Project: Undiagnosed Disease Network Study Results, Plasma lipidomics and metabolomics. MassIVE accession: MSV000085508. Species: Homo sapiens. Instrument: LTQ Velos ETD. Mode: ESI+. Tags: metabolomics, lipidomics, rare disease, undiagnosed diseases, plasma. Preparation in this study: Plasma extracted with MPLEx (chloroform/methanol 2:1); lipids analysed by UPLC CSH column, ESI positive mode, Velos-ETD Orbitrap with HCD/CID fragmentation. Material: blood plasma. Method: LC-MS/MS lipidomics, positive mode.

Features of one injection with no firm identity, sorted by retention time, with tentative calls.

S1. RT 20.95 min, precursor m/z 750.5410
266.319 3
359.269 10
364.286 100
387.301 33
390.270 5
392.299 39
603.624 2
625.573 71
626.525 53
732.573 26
Tentatively the lipid PE 38:4 (C43H78NO8P, [M+H-H2O]+).
Annotated peaks: 626.525: C37H73NO4P+ (loss of C6H4O3); 387.301: C22H44O3P+; 364.286: C22H38NO3+

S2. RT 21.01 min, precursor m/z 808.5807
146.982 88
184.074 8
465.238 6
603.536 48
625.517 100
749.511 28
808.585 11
Ion C44H84NNaO8P+, likely [M+Na]+ of C44H84NO8P; structure open. Likely class: Glycerophospholipids.
Annotated peaks: 808.585: precursor; 749.511: C41H75NaO8P+ (loss of C3H9N); 465.238: C23H39NaO6P+; 146.982: C2H5NaO4P+

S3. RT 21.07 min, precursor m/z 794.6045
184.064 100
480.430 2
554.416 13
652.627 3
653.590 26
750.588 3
Ion formula probably C46H85NO7P+. A better scan would help confirm this.
Annotated peaks: 653.590: C44H77O3+ (loss of C2H8NO4P); 554.416: C28H61NO7P+

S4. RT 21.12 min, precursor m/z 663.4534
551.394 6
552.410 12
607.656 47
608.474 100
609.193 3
The ion is C42H64O4P+. A better scan would help confirm this. Much of the strong signal is not assigned to this ion.

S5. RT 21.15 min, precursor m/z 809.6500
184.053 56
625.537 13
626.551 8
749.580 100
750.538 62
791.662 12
Ion formula probably C47H90N2O6P+. A better scan would help confirm this.

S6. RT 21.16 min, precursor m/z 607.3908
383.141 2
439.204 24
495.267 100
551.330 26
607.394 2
Ion C38H56O4P+, likely [M+H]+ of C38H55O4P; structure open. Likely class: Organic phosphoric acids and derivatives.
Annotated peaks: 607.394: precursor; 551.330: C34H48O4P+ (loss of C4H8); 495.267: C30H40O4P+ (loss of C8H16); 439.204: C26H32O4P+ (loss of C12H24)
Possible structures for C38H55O4P [M+H]+ (probability): CC(C)(C)c1ccc(OP(=O)(Oc2ccc(C(C)(C)C)cc2C(C)(C)C)Oc2ccc(C(C)(C)C)cc2C(C)(C)C)cc1 (in silico) 0.16; (2-tert-butylphenyl) bis(2,4-ditert-butylphenyl) phosphate, CC(C)(C)c1ccc(OP(=O)(Oc2ccccc2C(C)(C)C)Oc2ccc(C(C)(C)C)cc2C(C)(C)C)c(C(C)(C)C)c1 0.04; none of these 0.80

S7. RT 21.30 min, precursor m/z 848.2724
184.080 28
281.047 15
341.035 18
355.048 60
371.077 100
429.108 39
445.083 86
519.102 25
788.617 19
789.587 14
Reads as siloxane background ion. A better scan would help confirm this.

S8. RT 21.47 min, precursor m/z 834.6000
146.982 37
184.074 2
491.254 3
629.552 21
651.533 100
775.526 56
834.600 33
Ion formula probably C46H86NNaO8P+. Likely class: Glycerophospholipids.
Annotated peaks: 834.600: precursor; 775.526: C43H77NaO8P+ (loss of C3H9N); 146.982: C2H5NaO4P+

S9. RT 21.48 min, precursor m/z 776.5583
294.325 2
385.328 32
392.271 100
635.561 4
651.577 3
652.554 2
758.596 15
Likely the lipid PE 40:5 (C45H80NO8P, [M+H-H2O]+).

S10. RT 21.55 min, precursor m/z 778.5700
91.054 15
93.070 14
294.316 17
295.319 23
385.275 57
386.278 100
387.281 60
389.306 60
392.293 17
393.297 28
Ion formula probably C45H81NO7P+. Likely class: Glycerophospholipids. A better scan would help confirm this.
Annotated peaks: 389.306: C25H41O3+; 385.275: C25H37O3+; 294.316: C20H40N+; 93.070: C7H9+; 91.054: C7H7+

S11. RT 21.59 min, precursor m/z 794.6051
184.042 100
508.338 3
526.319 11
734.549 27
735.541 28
Ion formula probably C46H85NO7P+. A better scan would help confirm this.

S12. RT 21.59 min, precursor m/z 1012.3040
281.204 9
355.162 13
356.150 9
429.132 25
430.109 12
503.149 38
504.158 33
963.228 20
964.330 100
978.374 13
Reads as siloxane background ion. A better scan would help confirm this.

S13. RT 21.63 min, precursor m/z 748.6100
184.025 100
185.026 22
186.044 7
Ion formula probably C42H85NO7P+. What was isolated is the M+2 isotope of that ion.

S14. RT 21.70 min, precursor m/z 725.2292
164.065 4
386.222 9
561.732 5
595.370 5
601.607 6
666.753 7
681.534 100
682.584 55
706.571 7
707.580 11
Ion formula probably C33H41O18+. A better scan would help confirm this. Much of the strong signal is not assigned to this ion.

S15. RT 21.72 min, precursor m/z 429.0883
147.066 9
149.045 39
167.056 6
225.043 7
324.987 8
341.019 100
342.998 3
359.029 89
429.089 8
Reads as siloxane background ion.
